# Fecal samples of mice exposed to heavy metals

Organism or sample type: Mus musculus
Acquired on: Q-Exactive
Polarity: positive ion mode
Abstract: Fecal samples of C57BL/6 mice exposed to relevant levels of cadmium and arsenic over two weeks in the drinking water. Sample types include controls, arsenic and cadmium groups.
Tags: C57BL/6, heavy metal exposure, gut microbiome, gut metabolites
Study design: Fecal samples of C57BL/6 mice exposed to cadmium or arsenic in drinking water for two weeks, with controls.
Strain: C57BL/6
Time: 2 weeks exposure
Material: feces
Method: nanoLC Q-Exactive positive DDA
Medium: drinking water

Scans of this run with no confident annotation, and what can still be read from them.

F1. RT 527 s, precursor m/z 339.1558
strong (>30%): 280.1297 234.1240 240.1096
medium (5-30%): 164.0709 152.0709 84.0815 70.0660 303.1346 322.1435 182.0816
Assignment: Tentative composition C16H23N2O6+. Another ion of the same compound would help confirm this.

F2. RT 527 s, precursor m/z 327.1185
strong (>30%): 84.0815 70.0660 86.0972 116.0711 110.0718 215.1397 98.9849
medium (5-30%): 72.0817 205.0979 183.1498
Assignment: Low-mass fragments fit 116.0711 C5H10NO2+, 110.0718 C5H8N3+, 86.0972 C5H12N+, 84.0815 C5H10N+, 72.0817 C4H10N+, 70.0660 C4H8N+. Often a marker: 110.0718 (histidine immonium), 86.0972 (leucine or isoleucine immonium), 84.0815 (lysine or pipecolate immonium); isomers are possible. Tentative formulas, best first: C14H19N2O7+ (82% of fragment height). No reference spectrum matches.

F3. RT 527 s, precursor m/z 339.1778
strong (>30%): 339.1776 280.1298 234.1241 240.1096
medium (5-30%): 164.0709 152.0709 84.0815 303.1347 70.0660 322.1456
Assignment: Low-mass fragments fit 84.0815 C5H10N+, 70.0660 C4H8N+. Often a marker: 84.0815 (lysine or pipecolate immonium); isomers are possible. No formula scored well. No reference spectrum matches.

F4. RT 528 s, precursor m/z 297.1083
strong (>30%): 208.0609 [C10H10NO4+ (C3H7NO2 lost)]
medium (5-30%): 178.0365 [C5H8NO6+] 84.0815 [C5H10N+] 120.0661 [C4H10NO3+] 226.0715 [C10H12NO5+ (C3H5NO lost)] 166.0502 [C8H8NO3+] 70.0660 [C4H8N+] 86.0971 [C5H12N+] 74.0609 [C3H8NO+] 152.0573
Assignment: Likely formula C13H16N2O6 ([M+H]+, ion C13H17N2O6+).

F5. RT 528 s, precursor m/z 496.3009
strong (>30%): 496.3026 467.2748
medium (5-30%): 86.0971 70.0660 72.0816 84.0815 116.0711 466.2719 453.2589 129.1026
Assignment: Low-mass fragments fit 116.0711 C5H10NO2+, 86.0971 C5H12N+, 84.0815 C5H10N+, 72.0816 C4H10N+, 70.0660 C4H8N+. Often a marker: 86.0971 (leucine or isoleucine immonium), 84.0815 (lysine or pipecolate immonium), 70.0660 (proline immonium); isomers are possible. Tentative formulas, best first: C29H42N3O2S+ (87% of fragment height). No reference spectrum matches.

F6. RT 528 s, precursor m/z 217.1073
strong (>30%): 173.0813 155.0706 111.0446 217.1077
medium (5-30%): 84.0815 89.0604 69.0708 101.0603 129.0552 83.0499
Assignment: Low-mass fragments fit 129.0552 C6H9O3+, 111.0446 C6H7O2+, 101.0603 C5H9O2+, 89.0604 C4H9O2+, 84.0815 C5H10N+, 83.0499 C5H7O+, 69.0708 C5H9+. Often a marker: 89.0604 (polyethylene glycol unit), 84.0815 (lysine or pipecolate immonium); isomers are possible. No formula scored well. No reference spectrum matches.

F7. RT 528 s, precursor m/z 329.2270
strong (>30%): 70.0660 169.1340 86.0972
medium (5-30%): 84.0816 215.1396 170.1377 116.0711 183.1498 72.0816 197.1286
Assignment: Low-mass fragments fit 116.0711 C5H10NO2+, 86.0972 C5H12N+, 84.0816 C5H10N+, 72.0816 C4H10N+, 70.0660 C4H8N+. Often a marker: 86.0972 (leucine or isoleucine immonium), 84.0816 (lysine or pipecolate immonium), 70.0660 (proline immonium); isomers are possible. No formula scored well. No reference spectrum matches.

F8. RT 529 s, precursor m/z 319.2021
strong (>30%): 319.2021 [C18H27N2O3+ (precursor)]
medium (5-30%): 84.0815 [C5H10N+] 148.1123 [C10H14N+] 116.0710 [C5H10NO2+] 86.0971 [C5H12N+] 70.0659 [C4H8N+] 130.0867 [C6H12NO2+] 277.1301 110.0718 277.1920 [C16H25N2O2+ (C2H2O lost)]
Assignment: Tentative composition C18H27N2O3+. A better scan would help confirm this.

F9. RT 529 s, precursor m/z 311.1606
strong (>30%): 136.0396 [C7H6NO2+] 311.1610 [C15H23N2O5+ (precursor)]
medium (5-30%): 178.0728 [C6H12NO5+] 84.0815 [C5H10N+] 179.0767 70.0660 [C4H8N+] 267.1349 [C13H19N2O4+ (C2H4O lost)] 86.0971 [C5H12N+] 96.0450 [C5H6NO+] 116.0711 [C5H10NO2+]
Assignment: Tentative composition C15H23N2O5+. Another ion of the same compound would help confirm this.

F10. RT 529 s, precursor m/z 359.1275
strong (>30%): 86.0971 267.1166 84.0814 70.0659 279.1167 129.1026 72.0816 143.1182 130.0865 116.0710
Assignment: Tentative formulas, best first: C15H23N2O6S+ (96% of fragment height). Top candidate: [M+H]+ of C15H22N2O6S. If C15H23N2O6S+: peaks explained: 279.1167 C14H19N2O2S+, 267.1166 C13H19N2O2S+, 143.1182 C7H15N2O+, 130.0865 C6H12NO2+, 129.1026 C6H13N2O+, 116.0710 C5H10NO2+, 86.0971 C5H12N+, 84.0814 C5H10N+, 72.0816 C4H10N+, 70.0659 C4H8N+. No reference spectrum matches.

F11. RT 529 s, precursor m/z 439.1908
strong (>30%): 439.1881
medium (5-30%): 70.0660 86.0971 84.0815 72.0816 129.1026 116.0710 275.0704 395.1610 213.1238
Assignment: Low-mass fragments fit 116.0710 C5H10NO2+, 86.0971 C5H12N+, 84.0815 C5H10N+, 72.0816 C4H10N+, 70.0660 C4H8N+. Often a marker: 84.0815 (lysine or pipecolate immonium), 70.0660 (proline immonium); isomers are possible. No formula scored well. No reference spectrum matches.

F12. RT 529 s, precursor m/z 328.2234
strong (>30%): 70.0659 [C4H8N+] 169.1338 [C9H17N2O+] 215.1395 [C10H19N2O3+] 197.1290 [C10H17N2O2+] 86.0971 [C5H12N+]
medium (5-30%): 183.1497 [C10H19N2O+] 213.1602 [C11H21N2O2+] 116.0711 [C5H10NO2+] 84.0815 [C5H10N+] 231.1708 [C11H23N2O3+ (C5H7NO lost)]
Assignment: [M+H]+ of C16H29N3O4; a weak lead is CCC(C)C(NC(=O)C1CCCN1C(=O)C(N)C(C)C)C(=O)O or something close to it.
Possible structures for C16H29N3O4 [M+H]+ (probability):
  Ile-Pro-Val, CCC(C)C(N)C(=O)N1CCCC1C(=O)NC(C(=O)O)C(C)C: 0.28
  Leu-Pro-Val, CC(C)CC(N)C(=O)N1CCCC1C(=O)NC(C(=O)O)C(C)C: 0.10
  CCC(C)C(NC(=O)C1CCCN1C(=O)C(N)C(C)C)C(=O)O: 0.03
  not listed: 0.59

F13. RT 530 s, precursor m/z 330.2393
strong (>30%): 86.0971 [C5H12N+] 185.1654 [C10H21N2O+] 72.0816 [C4H10N+]
medium (5-30%): 84.0815 [C5H10N+] 213.1604 [C11H21N2O2+] 70.0660 [C4H8N+] 116.0712 [C5H10NO2+] 313.0714 217.1556 [C10H21N2O3+] 129.1027 [C6H13N2O+]
Assignment: Likely formula C16H31N3O4 ([M+H]+, ion C16H32N3O4+).
Possible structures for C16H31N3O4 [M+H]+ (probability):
  Leu-Val-Val, CC(C)CC(N)C(=O)NC(C(=O)NC(C(=O)O)C(C)C)C(C)C: 0.11
  Ile-Val-Val, CCC(C)C(N)C(=O)NC(C(=O)NC(C(=O)O)C(C)C)C(C)C: 0.05
  Val-Ile-Val, CCC(C)C(NC(=O)C(N)C(C)C)C(=O)NC(C(=O)O)C(C)C: 0.05
  Val-Leu-Val, CC(C)CC(NC(=O)C(N)C(C)C)C(=O)NC(C(=O)O)C(C)C: 0.03
  not listed: 0.76

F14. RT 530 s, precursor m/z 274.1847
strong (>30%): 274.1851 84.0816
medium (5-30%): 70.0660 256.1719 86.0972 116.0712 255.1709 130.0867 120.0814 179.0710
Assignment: Tentative composition C13H25N2O4+. What was isolated is the M+1 isotope of that ion.

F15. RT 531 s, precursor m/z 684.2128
strong (>30%): 70.0660 [C4H8N+] 120.0812 [C8H10N+] 177.0548 [C10H9O3+] 84.0815 [C5H10N+] 193.0648 221.0747 [C11H13N2OS+] 86.0971 [C5H12N+] 130.0866 [C6H12NO2+] 279.0627 189.1027 [C11H13N2O+]
Assignment: Likely formula C27H37N7O10S2 ([M+H]+, ion C27H38N7O10S2+).
Possible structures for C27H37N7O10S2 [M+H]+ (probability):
  CC1NC(=O)C(CC(N)=O)NC(=O)C(CCC(=O)O)NC(=O)C(Cc2ccccc2)NC(=O)C(N)CSSCC(C(=O)O)NC1=O (in silico): 0.13
  not listed: 0.87

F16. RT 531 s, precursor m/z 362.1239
strong (>30%): 116.0711 [C5H10NO2+] 70.0660 [C4H8N+] 120.0813 [C8H10N+] 86.0972 [C5H12N+] 84.0815 [C5H10N+] 72.0816 [C4H10N+] 316.1187 [C17H18NO5+ (CH2O2 lost)] 219.1499 299.0922 [C17H15O5+ (CH5NO2 lost)] 173.0385
Assignment: [M+H]+ of C18H19NO7; probably O=C(O)C(Cc1ccc(O)cc1)NC(Cc1ccc(O)c(O)c1)C(=O)O or a near isomer.
Possible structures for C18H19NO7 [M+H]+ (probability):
  O=C(O)C(Cc1ccc(O)cc1)NC(Cc1ccc(O)c(O)c1)C(=O)O: 0.26
  not listed: 0.74

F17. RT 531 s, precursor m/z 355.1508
strong (>30%): 84.0815 [C5H10N+] 213.1239 [C10H17N2O3+] 124.1125 [C8H14N+] 141.1389 [C8H17N2+]
medium (5-30%): 72.0816 [C4H10N+] 70.0660 [C4H8N+] 128.0711 [C6H10NO2+] 86.0971 [C5H12N+] 130.0867 [C6H12NO2+] 292.1194 [C15H18NO5+ (CH5NO2 lost)]
Assignment: Tentative composition C16H23N2O7+. Another ion of the same compound would help confirm this.

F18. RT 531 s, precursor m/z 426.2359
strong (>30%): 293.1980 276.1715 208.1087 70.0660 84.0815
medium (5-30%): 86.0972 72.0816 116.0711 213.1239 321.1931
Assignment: Low-mass fragments fit 116.0711 C5H10NO2+, 86.0972 C5H12N+, 84.0815 C5H10N+, 72.0816 C4H10N+, 70.0660 C4H8N+. Often a marker: 86.0972 (leucine or isoleucine immonium), 84.0815 (lysine or pipecolate immonium), 70.0660 (proline immonium); isomers are possible. No formula scored well. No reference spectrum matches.

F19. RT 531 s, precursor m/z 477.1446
strong (>30%): 122.0717 [C6H8N3+]
medium (5-30%): 70.0660 [C4H8N+] 84.0815 [C5H10N+] 86.0972 [C5H12N+] 72.0816 [C4H10N+] 477.1448 [C21H25N4O7S+ (precursor)] 139.0981 [C6H11N4+] 116.0711 [C5H10NO2+] 110.0719 [C5H8N3+] 347.1367 [C16H19N4O5+]
Assignment: Tentative composition C21H25N4O7S+.
Possible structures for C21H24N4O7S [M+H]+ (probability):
  Acefurtiamine, CC(=O)OCC(=O)OCCC(SC(=O)c1ccco1)=C(C)N(C=O)Cc1cnc(C)nc1N: 0.21
  not listed: 0.79

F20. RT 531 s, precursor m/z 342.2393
strong (>30%): 116.0711 [C5H10NO2+] 86.0971 [C5H12N+] 199.1811 [C11H23N2O+] 114.0667 [C4H8N3O+] 70.0660 [C4H8N+]
medium (5-30%): 84.0815 [C5H10N+] 201.1240 [C9H17N2O3+] 229.1551 [C11H21N2O3+] 227.1758 [C12H23N2O2+] 72.0816 [C4H10N+]
Assignment: [M+H]+ of C17H31N3O4; a weak lead is Ile-Ile-Pro, CCC(C)C(N)C(=O)NC(C(=O)N1CCCC1C(=O)O)C(C)CC or something close to it. Likely class: Carboxylic acids and derivatives.
Possible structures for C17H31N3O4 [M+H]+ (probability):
  Ile-Ile-Pro, CCC(C)C(N)C(=O)NC(C(=O)N1CCCC1C(=O)O)C(C)CC: 0.22
  Ile-Leu-Pro, CCC(C)C(N)C(=O)NC(CC(C)C)C(=O)N1CCCC1C(=O)O: 0.08
  Leu-Ile-Pro, CCC(C)C(NC(=O)C(N)CC(C)C)C(=O)N1CCCC1C(=O)O: 0.05
  Leu-Leu-Pro, CC(C)CC(N)C(=O)NC(CC(C)C)C(=O)N1CCCC1C(=O)O: 0.05
  not listed: 0.60

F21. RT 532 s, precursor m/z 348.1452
strong (>30%): 330.1343 [C18H20NO5+ (H2O lost)] 348.1453 [C18H22NO6+ (precursor)]
medium (5-30%): 86.0971 [C5H12N+] 84.0815 [C5H10N+] 70.0653 [C4H8N+] 72.0809 [C4H10N+] 116.0711 [C5H10NO2+] 129.1028 312.1238 [C18H18NO4+ (2 H2O lost)] 110.0718
Assignment: Likely formula C18H21NO6 ([M+H]+, ion C18H22NO6+). A better scan would help confirm this.

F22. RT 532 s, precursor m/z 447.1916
strong (>30%): 173.0924 [C7H13N2O3+] 70.0659 [C4H8N+]
medium (5-30%): 247.1114 [C10H19N2O3S+] 86.0971 [C5H12N+] 162.0222 [C5H8NO3S+] 84.0815 [C5H10N+]
weak (<5%): 72.0816 [C4H10N+] 173.1287 116.0711 229.1005
Assignment: Tentative composition C18H31N4O7S+.

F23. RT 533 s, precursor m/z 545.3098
strong (>30%): 213.1236 [C10H17N2O3+] 310.1764 123.0556 [C6H7N2O+]
medium (5-30%): 195.1132 [C10H15N2O2+] 70.0659 [C4H8N+] 126.0553 [C6H8NO2+] 116.0710 [C5H10NO2+] 86.0971 [C5H12N+] 236.1397 [C12H18N3O2+] 98.0606 [C5H8NO+]
Assignment: Tentative composition C27H41N6O6+.

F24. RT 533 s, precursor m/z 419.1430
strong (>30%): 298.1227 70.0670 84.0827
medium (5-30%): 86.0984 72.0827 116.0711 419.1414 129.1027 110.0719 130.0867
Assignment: Low-mass fragments fit 116.0711 C5H10NO2+, 110.0719 C5H8N3+. No formula scored well. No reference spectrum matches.

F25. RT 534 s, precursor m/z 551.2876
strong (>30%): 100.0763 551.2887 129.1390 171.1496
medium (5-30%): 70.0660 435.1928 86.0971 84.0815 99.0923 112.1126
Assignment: Tentative formulas, best first: C30H39N4O6+ (100% of fragment height). Top candidate: [M+H]+ of C30H38N4O6. If C30H39N4O6+: main product ions: 435.1928 C25H27N2O5+, 171.1496 C9H19N2O+, 129.1390 C7H17N2+, 112.1126 C7H14N+, 100.0763 C5H10NO+, 99.0923 C5H11N2+, 86.0971 C5H12N+, 84.0815 C5H10N+, 70.0660 C4H8N+. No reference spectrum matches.

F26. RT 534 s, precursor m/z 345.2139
strong (>30%): 345.2136 [C15H29N4O5+ (precursor)] 70.0660 [C4H8N+] 84.0815 [C5H10N+] 116.0711 [C5H10NO2+] 86.0972 [C5H12N+]
medium (5-30%): 292.1665 [C15H22N3O3+ (2 H2O + NH3 lost)] 72.0816 [C4H10N+] 129.1027 [C6H13N2O+] 130.0867 [C6H12NO2+] 327.1929
Assignment: Likely formula C15H28N4O5 ([M+H]+, ion C15H29N4O5+). A better scan would help confirm this.

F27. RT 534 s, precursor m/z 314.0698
strong (>30%): 209.0272 [C10H9O3S+] 84.0815 [C5H10N+]
medium (5-30%): 267.1348 149.0060 [C8H5OS+] 268.1380 88.0400 [C3H6NO2+] 70.0660 [C4H8N+] 249.1239 86.0972 [C5H12N+] 192.9960 [C9H5O3S+]
Assignment: Likely formula C13H15NO6S ([M+H]+, ion C13H16NO6S+).

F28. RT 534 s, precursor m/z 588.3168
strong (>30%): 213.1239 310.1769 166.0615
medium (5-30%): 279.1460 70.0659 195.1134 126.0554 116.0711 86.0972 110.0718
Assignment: Low-mass fragments fit 116.0711 C5H10NO2+, 110.0718 C5H8N3+, 86.0972 C5H12N+, 70.0659 C4H8N+. Often a marker: 70.0659 (proline immonium); isomers are possible. No formula scored well. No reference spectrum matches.

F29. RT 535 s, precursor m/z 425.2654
strong (>30%): 70.0660 [C4H8N+] 213.1239 [C10H17N2O3+] 84.0815 [C5H10N+] 86.0971 [C5H12N+]
medium (5-30%): 116.0711 [C5H10NO2+] 72.0816 [C4H10N+] 312.1927 341.1505 215.1396 [C10H19N2O3+] 353.2231 [C22H29N2O2+ (H8O4 lost)]
Assignment: Likely formula C22H36N2O6 ([M+H]+, ion C22H37N2O6+).

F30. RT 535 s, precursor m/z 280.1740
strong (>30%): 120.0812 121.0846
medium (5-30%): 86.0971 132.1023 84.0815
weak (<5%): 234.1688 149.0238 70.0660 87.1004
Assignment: Low-mass fragments fit 120.0812 C8H10N+, 86.0971 C5H12N+, 84.0815 C5H10N+. Often a marker: 120.0812 (phenylalanine immonium); isomers are possible. No formula scored well. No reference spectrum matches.

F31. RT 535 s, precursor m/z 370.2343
strong (>30%): 370.2336 [C18H32N3O5+ (precursor)] 324.2285 [C17H30N3O3+ (CH2O2 lost)]
medium (5-30%): 110.0717 [C5H8N3+] 156.0770 [C6H10N3O2+] 162.0552 [C9H8NO2+] 84.0815 [C5H10N+]
weak (<5%): 112.0873 [C5H10N3+] 70.0659 [C4H8N+] 326.2445 [C17H32N3O3+ (CO2 lost)] 95.0609 [C5H7N2+]
Assignment: Tentative composition C18H32N3O5+. A better scan would help confirm this.

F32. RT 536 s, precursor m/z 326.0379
strong (>30%): 308.0272 [C11H10N5O2S2+ (H2O lost)] 326.0380 [C11H12N5O3S2+ (precursor)] 261.0317 [C10H7N5O2S+•] 233.0367 [C9H7N5OS+•] 70.0659 [C4H8N+]
medium (5-30%): 260.0241 [C10H6N5O2S+ (CH6OS lost)] 179.0706 295.0197 [C10H9N5O2S2+•] 232.0290 [C9H6N5OS+ (C2H6O2S lost)] 246.0446 [C10H8N5OS+ (CH4O2S lost)]
Assignment: [M+H]+ of C11H11N5O3S2, probably Urothion, CSc1c(C(O)CO)sc2nc3nc(N)[nH]c(=O)c3nc12.
Possible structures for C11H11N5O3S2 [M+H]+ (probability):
  Urothion, CSc1c(C(O)CO)sc2nc3nc(N)[nH]c(=O)c3nc12: 0.75
  not listed: 0.25

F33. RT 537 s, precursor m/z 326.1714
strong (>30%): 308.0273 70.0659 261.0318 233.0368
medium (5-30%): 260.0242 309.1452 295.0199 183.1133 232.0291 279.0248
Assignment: Composition C15H24N3O5+; not identified further. A better scan would help confirm this. Some main peaks are unassigned, so the spectrum may be mixed.

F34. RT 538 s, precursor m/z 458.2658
strong (>30%): 86.0971 [C5H12N+] 72.0816 [C4H10N+] 70.0660 [C4H8N+] 458.2698 [C25H36N3O5+ (precursor)] 116.0711 [C5H10NO2+] 84.0815 [C5H10N+] 206.1181 [C12H16NO2+] 129.1026 [C6H13N2O+] 222.1129 [C12H16NO3+] 213.1238 [C10H17N2O3+]
Assignment: Likely formula C25H35N3O5 ([M+H]+, ion C25H36N3O5+).
